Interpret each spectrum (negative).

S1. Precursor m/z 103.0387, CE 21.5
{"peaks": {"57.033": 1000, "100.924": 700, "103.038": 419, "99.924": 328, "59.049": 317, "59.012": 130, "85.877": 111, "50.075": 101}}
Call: Mass differences fit CO2 to 59.049, CH2O2 to 57.033. The spectrum may be mixed. Retention time: 7.6 min.

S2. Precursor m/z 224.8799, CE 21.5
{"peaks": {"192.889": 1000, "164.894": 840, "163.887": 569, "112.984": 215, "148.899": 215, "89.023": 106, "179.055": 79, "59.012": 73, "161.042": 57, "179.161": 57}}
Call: Likely inorganic or metal-containing ion. Retention time: 7.6 min.

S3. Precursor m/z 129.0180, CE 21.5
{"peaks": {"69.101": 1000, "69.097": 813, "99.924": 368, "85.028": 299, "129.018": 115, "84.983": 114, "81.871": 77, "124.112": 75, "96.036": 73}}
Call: Likely inorganic or metal-containing ion. A better scan would help confirm this. The spectrum may be mixed. Retention time: 7.6 min.

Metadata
Species: Solanum lycopersicum
Mass spectrometer: Thermo Q Exactive Plus Orbitrap
Strain: Moneymaker
Extract: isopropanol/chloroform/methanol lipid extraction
Material: roots
Treatment: control (no waterlogging)
Method: C30 reversed phase, negative mode
Study: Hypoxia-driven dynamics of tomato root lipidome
